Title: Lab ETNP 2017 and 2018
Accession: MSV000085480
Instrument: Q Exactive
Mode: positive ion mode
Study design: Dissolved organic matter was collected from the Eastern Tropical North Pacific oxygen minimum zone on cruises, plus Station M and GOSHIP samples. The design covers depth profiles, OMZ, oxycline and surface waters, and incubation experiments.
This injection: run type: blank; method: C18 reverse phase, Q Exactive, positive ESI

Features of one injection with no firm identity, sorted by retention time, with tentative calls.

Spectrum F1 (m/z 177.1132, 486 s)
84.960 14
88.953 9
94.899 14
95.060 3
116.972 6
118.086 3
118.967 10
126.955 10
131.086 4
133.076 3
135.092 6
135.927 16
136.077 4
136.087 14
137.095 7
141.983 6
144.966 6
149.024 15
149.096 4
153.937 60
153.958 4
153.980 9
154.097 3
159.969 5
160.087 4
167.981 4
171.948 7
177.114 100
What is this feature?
The ion is C9H13N4+. This scan alone may not settle the call.

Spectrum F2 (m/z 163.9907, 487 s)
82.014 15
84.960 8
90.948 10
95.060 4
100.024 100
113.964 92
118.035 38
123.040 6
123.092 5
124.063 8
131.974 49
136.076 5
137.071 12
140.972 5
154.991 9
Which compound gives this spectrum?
Likely iron adduct ion: FeC5H6N3+.

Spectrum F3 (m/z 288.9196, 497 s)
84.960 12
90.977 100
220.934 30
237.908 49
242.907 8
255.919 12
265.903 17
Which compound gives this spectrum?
Likely inorganic or metal-containing ion.
